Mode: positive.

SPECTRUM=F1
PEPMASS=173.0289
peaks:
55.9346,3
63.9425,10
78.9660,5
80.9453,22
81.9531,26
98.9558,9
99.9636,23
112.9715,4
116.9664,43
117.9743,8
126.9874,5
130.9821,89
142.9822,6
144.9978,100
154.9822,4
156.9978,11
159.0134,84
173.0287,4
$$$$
Likely inorganic or metal-containing ion. Confidence 0.80. RT = 1719 s

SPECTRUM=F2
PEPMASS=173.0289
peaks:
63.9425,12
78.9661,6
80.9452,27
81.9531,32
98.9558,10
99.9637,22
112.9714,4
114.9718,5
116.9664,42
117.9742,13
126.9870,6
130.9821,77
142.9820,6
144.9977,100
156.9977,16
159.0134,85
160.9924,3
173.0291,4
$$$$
Likely inorganic or metal-containing ion. Confidence 0.80. RT = 1722 s

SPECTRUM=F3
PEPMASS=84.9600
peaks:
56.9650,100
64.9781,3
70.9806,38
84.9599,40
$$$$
Reads as calcium adduct ion (CaCHO2+). A better scan would help confirm this. Confidence 0.92. RT = 1723 s

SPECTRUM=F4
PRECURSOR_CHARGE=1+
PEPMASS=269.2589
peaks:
57.0701,13 C4H9+
61.0399,12
69.0701,37 C5H9+
71.0858,8 C5H11+
73.0399,100 C2H5N2O+
81.0701,6 C6H9+
83.0858,31 C6H11+
87.9504,4
95.0857,4 C7H11+
97.1015,12 C7H13+
168.2151,5
269.2590,40 precursor
$$$$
Likely formula C16H32N2O ([M+H]+, ion C16H33N2O+). Confidence 0.81. RT = 1725 s

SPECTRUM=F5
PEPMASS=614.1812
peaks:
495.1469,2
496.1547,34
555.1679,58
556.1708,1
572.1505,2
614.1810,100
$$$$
Candidate ion formulas, none certain: C37H28NO8+ (score 0.15, explains 94%). RT = 1726 s

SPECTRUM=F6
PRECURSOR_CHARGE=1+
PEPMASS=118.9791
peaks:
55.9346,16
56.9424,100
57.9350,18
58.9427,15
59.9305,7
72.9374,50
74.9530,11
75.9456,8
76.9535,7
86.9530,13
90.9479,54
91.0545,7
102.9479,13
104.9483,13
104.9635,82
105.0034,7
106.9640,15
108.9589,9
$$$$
Likely inorganic or metal-containing ion. Confidence 0.80. RT = 1730 s

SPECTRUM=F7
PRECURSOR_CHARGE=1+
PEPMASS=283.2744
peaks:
57.0701,5 C4H9+
61.0398,15
69.0701,32 C5H9+
71.0857,10 C5H11+
73.0398,100 C2H5N2O+
81.0700,6 C6H9+
83.0857,40 C6H11+
85.1014,6 C6H13+
91.0544,4 C7H7+
93.0701,8 C7H9+
95.0857,5 C7H11+
97.1014,12 C7H13+
107.0857,6 C8H11+
109.1015,4
111.1170,7 C8H15+
121.1015,4
247.1691,4
283.2751,18 precursor
$$$$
Likely formula C17H34N2O ([M+H]+, ion C17H35N2O+). Confidence 0.83. RT = 1732 s.
Structure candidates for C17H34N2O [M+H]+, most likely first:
- [(Z)-hexadec-7-enyl]urea, CCCCCCCCC=CCCCCCCNC(N)=O 0.31
- something else 0.69

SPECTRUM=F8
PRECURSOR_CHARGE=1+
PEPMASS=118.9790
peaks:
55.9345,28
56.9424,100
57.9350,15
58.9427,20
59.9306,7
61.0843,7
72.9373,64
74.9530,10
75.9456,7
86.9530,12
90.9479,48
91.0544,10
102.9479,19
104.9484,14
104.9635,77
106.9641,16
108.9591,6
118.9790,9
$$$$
Likely inorganic or metal-containing ion. Confidence 0.80. RT = 1733 s

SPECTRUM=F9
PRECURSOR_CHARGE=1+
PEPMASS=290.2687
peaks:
57.0700,5 C4H9+
58.0653,5 C3H8N+
71.0858,2
74.0602,10 C3H8NO+
86.0603,2
88.0759,34 C4H10NO+
95.9641,1
104.0706,2
118.0864,7 C5H12NO2+
122.0813,8 C4H12NO3+
202.0367,2
242.2479,57 C15H32NO+
274.7938,2
277.3419,2
286.8402,2
290.2693,100 precursor
$$$$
Likely formula C16H35NO3 ([M+H]+, ion C16H36NO3+). Confidence 0.88. RT = 1735 s.
Structure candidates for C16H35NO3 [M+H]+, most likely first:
- N,N-bis(2-hydroxyethyl)dodecan-1-amine oxide, CCCCCCCCCCCC[N+]([O-])(CCO)CCO 0.49
- something else 0.51

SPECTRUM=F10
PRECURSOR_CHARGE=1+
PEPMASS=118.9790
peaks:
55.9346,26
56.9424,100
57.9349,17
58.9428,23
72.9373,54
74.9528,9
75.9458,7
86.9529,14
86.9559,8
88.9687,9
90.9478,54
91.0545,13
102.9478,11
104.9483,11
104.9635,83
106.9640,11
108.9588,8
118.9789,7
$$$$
Likely inorganic or metal-containing ion. Confidence 0.80. RT = 1736 s

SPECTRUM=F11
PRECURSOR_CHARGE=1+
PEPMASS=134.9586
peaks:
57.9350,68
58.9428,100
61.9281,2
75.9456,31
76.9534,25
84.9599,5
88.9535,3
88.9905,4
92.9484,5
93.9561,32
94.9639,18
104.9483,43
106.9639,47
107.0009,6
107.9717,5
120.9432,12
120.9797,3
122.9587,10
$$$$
Likely inorganic or metal-containing ion. Confidence 0.80. RT = 1736 s

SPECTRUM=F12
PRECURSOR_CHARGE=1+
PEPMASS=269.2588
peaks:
57.0700,9 C4H9+
58.0653,5 C3H8N+
61.0398,18
69.0701,16 C5H9+
71.0856,4 C5H11+
73.0398,100 C2H5N2O+
83.0857,27 C6H11+
85.1014,3
91.0545,3
97.1013,10 C7H13+
111.1170,3
162.0387,3
175.0640,3
191.0060,3
226.2533,10 C15H32N+
257.0453,3
269.2591,59 precursor
$$$$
Likely formula C16H32N2O ([M+H]+, ion C16H33N2O+). Confidence 0.82. RT = 1738 s

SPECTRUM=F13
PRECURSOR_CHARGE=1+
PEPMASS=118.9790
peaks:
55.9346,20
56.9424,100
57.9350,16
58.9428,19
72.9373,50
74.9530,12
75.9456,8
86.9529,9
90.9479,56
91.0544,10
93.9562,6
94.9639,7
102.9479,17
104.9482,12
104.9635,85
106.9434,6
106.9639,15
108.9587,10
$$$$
Likely inorganic or metal-containing ion. Confidence 0.80. RT = 1738 s

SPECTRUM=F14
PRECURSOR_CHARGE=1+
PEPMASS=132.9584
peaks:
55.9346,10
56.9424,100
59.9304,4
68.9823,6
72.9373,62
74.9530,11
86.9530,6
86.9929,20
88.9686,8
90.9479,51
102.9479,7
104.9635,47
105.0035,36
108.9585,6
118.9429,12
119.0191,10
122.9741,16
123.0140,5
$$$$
Likely inorganic or metal-containing ion. Confidence 0.80. RT = 1740 s

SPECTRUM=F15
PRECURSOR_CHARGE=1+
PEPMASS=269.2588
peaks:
57.0701,12 C4H9+
61.0398,21
69.0701,24 C5H9+
73.0398,100 C2H5N2O+
81.0702,9 C6H9+
83.0857,25 C6H11+
93.0702,7 C7H9+
97.1014,14 C7H13+
125.1327,7 C9H17+
132.9287,5
149.1321,5
178.9074,5
179.2278,5
226.2529,15 C15H32N+
269.2592,75 precursor
$$$$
Likely formula C16H32N2O ([M+H]+, ion C16H33N2O+). Confidence 0.80. RT = 1741 s

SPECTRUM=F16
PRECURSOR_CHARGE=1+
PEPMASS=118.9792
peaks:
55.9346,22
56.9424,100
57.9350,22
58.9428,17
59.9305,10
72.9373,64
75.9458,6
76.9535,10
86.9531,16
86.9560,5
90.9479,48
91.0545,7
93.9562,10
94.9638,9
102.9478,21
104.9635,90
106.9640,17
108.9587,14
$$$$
Likely inorganic or metal-containing ion. Confidence 0.80. RT = 1741 s

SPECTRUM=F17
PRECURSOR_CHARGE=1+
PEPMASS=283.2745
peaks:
57.0700,9 C4H9+
61.0398,17
67.0544,5 C5H7+
69.0701,19 C5H9+
71.0858,9 C5H11+
73.0398,100 C2H5N2O+
83.0857,19 C6H11+
85.1014,5 C6H13+
91.0544,3
93.0701,5 C7H9+
97.1014,12 C7H13+
101.0595,4
107.0858,4
109.1014,6 C8H13+
111.1169,5 C8H15+
240.2682,4 C16H34N+
266.2475,4
283.2749,52 precursor
$$$$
Likely formula C17H34N2O ([M+H]+, ion C17H35N2O+). Confidence 0.83. RT = 1742 s.
Structure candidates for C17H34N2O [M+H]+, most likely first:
- [(Z)-hexadec-7-enyl]urea, CCCCCCCCC=CCCCCCCNC(N)=O 0.31
- something else 0.69

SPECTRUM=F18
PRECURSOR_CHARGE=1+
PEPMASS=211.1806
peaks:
55.0544,10 C4H7+
57.0701,9 C4H9+
67.0544,15 C5H7+
69.0701,16 C5H9+
73.0398,24 C2H5N2O+
81.0702,9 C6H9+
83.0856,10 C6H11+
84.0809,14 C5H10N+
95.0857,46 C7H11+
98.0966,19 C6H12N+
99.0555,12 C4H7N2O+
109.1013,34 C8H13+
113.0714,9 C5H9N2O+
127.0868,100 C6H11N2O+
141.1024,27 C7H13N2O+
151.1482,18 C11H19+
168.1748,24 C11H22N+
211.1808,74 precursor
$$$$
Likely formula C12H22N2O ([M+H]+, ion C12H23N2O+). Confidence 0.81. RT = 1743 s

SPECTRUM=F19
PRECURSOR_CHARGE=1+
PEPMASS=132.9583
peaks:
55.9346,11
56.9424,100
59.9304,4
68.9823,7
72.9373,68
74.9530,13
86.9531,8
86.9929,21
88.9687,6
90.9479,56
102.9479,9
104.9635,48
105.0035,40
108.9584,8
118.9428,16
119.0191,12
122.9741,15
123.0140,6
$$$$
Likely inorganic or metal-containing ion. Confidence 0.80. RT = 1744 s

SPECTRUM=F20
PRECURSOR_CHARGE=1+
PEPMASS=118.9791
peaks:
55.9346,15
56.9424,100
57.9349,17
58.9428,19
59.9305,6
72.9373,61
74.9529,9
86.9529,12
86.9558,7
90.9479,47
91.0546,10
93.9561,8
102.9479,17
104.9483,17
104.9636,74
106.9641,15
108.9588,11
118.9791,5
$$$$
Likely inorganic or metal-containing ion. Confidence 0.80. RT = 1745 s

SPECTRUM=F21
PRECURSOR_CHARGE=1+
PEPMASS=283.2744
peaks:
57.0701,13 C4H9+
61.0399,21
69.0701,18 C5H9+
71.0858,12 C5H11+
72.9467,6
73.0398,100 C2H5N2O+
81.0702,5 C6H9+
83.0858,23 C6H11+
89.0599,9
93.0703,6 C7H9+
97.1012,10 C7H13+
107.0859,9 C8H11+
109.1015,7 C8H13+
123.1171,6 C9H15+
221.9900,5
240.2691,6 C16H34N+
259.8833,5
283.2752,56 precursor
$$$$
Likely formula C17H34N2O ([M+H]+, ion C17H35N2O+). Confidence 0.82. RT = 1745 s.
Structure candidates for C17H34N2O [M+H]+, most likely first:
- [(Z)-hexadec-7-enyl]urea, CCCCCCCCC=CCCCCCCNC(N)=O 0.31
- something else 0.69

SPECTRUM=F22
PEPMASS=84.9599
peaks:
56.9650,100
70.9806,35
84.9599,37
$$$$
Reads as calcium adduct ion (CaCHO2+). A better scan would help confirm this. Confidence 0.92. RT = 1745 s

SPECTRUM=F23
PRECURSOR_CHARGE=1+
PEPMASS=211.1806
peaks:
55.0544,14 C4H7+
57.0701,15 C4H9+
67.0544,22 C5H7+
69.0701,24 C5H9+
73.0399,36 C2H5N2O+
81.0702,18 C6H9+
83.0858,16 C6H11+
84.0810,39 C5H10N+
95.0857,51 C7H11+
98.0966,32 C6H12N+
109.1013,52 C8H13+
112.1123,20 C7H14N+
113.0712,21 C5H9N2O+
127.0868,100 C6H11N2O+
141.1024,19 C7H13N2O+
151.1482,34 C11H19+
168.1750,57 C11H22N+
211.1809,97 precursor
$$$$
Likely formula C12H22N2O ([M+H]+, ion C12H23N2O+). Confidence 0.81. RT = 1746 s

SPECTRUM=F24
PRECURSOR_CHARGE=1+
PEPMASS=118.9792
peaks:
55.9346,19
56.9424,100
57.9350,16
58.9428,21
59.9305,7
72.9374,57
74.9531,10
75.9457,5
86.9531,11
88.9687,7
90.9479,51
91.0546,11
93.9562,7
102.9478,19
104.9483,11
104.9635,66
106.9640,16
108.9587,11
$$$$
Likely inorganic or metal-containing ion. Confidence 0.80. RT = 1747 s

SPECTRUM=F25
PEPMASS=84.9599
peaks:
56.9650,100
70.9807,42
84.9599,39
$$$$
Reads as calcium adduct ion (CaCHO2+). A better scan would help confirm this. Confidence 0.92. RT = 1748 s

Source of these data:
Organism or sample type: Mus musculus
MS platform: Orbitrap ID-X
Preparation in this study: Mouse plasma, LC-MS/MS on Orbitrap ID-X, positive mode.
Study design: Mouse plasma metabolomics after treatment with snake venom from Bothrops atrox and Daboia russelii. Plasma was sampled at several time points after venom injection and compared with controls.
Material: plasma
Method: positive mode, Orbitrap ID-X
Treatment: Bothrops atrox venom
Time: 1 h
Data set: Snake Metabolomics bothrops Daboia
Tags: Snake Metabolomics
MassIVE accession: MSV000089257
